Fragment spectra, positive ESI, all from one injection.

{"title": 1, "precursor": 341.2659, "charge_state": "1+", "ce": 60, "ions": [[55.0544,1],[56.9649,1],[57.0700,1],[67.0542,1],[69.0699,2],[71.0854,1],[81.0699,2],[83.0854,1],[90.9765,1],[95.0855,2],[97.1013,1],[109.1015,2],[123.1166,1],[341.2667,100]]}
Candidate ion formulas, none certain: C18H38NaO4+ (87% of fragment height). Fragments with one fitting formula: 123.1166 C9H15+, 109.1015 C8H13+, 95.0855 C7H11+, 81.0699 C6H9+, 69.0699 C5H9+. Eluted at 10.3 min.

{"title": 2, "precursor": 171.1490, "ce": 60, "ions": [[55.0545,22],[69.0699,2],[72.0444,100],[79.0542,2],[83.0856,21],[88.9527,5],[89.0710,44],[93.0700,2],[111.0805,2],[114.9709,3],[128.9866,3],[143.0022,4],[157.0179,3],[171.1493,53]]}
[M+H]+ of C9H18N2O; best candidate, uncertain: 3-Cyclohexyl-1,1-dimethylurea, CN(C)C(=O)NC1CCCCC1. Eluted at 6.0 min.
Structure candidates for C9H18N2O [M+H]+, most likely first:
  0.54 3-Cyclohexyl-1,1-dimethylurea, CN(C)C(=O)NC1CCCCC1
  0.46 not listed

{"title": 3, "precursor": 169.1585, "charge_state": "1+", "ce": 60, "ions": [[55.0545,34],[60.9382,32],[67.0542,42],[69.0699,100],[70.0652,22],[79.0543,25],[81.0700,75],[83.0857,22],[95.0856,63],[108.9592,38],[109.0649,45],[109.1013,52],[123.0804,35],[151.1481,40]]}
Neutral losses: H2O to 151.1481. Fragments with one fitting formula: 109.1013 C8H13+, 95.0856 C7H11+, 81.0700 C6H9+, 69.0699 C5H9+, 67.0542 C5H7+. The spectrum may be mixed. Eluted at 7.7 min.

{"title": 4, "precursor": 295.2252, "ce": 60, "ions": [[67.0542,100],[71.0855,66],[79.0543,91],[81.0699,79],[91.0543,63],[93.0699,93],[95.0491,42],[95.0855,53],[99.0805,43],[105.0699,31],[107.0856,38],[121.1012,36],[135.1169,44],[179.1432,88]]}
Ion C18H31O3+, likely [M+H]+ of C18H30O3; structure open. The spectrum may be mixed. Eluted at 9.8 min.

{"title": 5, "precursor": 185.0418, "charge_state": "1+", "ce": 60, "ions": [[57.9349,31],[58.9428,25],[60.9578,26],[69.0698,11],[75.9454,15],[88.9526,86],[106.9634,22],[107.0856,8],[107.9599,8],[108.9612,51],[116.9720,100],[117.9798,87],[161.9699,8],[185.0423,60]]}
Reads as inorganic or metal-containing ion. Eluted at 8.5 min.

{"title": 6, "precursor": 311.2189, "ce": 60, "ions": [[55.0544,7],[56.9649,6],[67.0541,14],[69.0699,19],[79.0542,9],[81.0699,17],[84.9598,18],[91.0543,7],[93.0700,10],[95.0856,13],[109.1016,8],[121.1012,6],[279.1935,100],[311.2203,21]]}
Candidate ion formulas, none certain: C16H32NaO4+ (79% of fragment height). Neutral losses: CH4O to 279.1935. Fragments with one fitting formula: 95.0856 C7H11+, 93.0700 C7H9+, 81.0699 C6H9+, 69.0699 C5H9+, 67.0541 C5H7+. Eluted at 9.7 min.

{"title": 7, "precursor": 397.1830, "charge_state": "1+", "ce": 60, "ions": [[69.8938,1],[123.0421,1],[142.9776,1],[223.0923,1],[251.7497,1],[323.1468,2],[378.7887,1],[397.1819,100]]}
The ion is C18H30NaO8+. This scan alone may not settle the call. Eluted at 6.1 min.

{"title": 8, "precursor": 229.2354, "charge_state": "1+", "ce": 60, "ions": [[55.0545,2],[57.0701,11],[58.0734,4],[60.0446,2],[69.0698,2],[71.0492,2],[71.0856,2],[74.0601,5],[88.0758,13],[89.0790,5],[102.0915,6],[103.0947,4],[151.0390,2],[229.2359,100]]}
Likely Tetradecanamide, CCCCCCCCCCCCCC(N)=O or a close isomer (C14H29NO, [M+H]+). What was isolated is the M+1 isotope of that ion. Eluted at 10.2 min.

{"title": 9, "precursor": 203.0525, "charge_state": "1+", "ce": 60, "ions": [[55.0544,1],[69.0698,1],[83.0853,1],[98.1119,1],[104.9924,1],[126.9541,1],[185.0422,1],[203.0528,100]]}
Ion C6H12NaO6+, likely [M+Na]+ of C6H12O6; structure open. Eluted at 8.7 min.

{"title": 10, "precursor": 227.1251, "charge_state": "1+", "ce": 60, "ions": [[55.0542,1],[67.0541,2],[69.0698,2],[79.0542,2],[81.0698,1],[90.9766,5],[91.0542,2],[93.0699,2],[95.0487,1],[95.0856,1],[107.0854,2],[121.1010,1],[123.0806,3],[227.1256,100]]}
Ion formula probably C10H20NaO4+. This ion alone may not settle the call. Eluted at 7.0 min.

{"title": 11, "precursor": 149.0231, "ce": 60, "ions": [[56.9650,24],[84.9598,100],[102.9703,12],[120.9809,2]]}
Probably not a sample metabolite as such: calcium adduct ion, CaC2H9N2O3+. This scan alone may not settle the call. The spectrum may be mixed. Eluted at 9.8 min.

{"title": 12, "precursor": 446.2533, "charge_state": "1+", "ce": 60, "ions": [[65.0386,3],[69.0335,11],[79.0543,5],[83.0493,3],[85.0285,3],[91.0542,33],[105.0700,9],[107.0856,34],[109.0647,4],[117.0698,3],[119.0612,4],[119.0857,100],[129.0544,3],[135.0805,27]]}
Ion C25H36NO6+, likely [M+NH4]+ of C25H32O6; structure open. Eluted at 8.8 min.
Structure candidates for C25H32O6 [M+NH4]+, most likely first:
  0.13 Cc1ccc(C2OC(C(O)CO)C3OC(c4ccc(C)c(C)c4)OC(C)C3O2)cc1C
  0.09 Cc1ccc(C2OC3COC(c4ccc(C(C)C)cc4)OC3C(C(O)CO)O2)cc1C
  0.05 Cc1ccc(C2OCC3OC(c4ccc(C(C)C)cc4)OC(C(O)CO)C3O2)cc1C
  0.73 not listed

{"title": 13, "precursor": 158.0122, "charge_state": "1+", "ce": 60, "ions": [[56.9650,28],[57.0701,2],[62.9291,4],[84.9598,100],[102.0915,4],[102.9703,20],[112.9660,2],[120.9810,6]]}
Reads as inorganic or metal-containing ion. Eluted at 6.7 min.

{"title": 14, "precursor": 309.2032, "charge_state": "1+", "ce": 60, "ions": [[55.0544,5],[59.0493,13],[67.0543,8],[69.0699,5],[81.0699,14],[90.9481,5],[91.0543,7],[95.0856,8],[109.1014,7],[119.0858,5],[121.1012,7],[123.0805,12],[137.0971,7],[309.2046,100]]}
Ion formula probably C16H30NaO4+. The call may need more than this one scan. Eluted at 8.5 min.

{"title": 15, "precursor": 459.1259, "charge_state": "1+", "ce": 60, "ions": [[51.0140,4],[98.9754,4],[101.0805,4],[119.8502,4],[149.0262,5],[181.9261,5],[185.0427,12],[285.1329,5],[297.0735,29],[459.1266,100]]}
[M+Na]+ of C21H24O10; a weak lead is Phloridzin, O=C(CCc1ccc(O)cc1)c1c(O)cc(O)cc1OC1OC(CO)C(O)C(O)C1O or something close to it. Eluted at 6.0 min.
Structure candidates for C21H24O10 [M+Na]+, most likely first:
  0.49 Phloridzin, O=C(CCc1ccc(O)cc1)c1c(O)cc(O)cc1OC1OC(CO)C(O)C(O)C1O
  0.51 not listed

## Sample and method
Acquired on: Thermo Q Exactive Orbitrap
Method: positive mode, data-dependent top5 MS2
Run type: pooled QC
Sample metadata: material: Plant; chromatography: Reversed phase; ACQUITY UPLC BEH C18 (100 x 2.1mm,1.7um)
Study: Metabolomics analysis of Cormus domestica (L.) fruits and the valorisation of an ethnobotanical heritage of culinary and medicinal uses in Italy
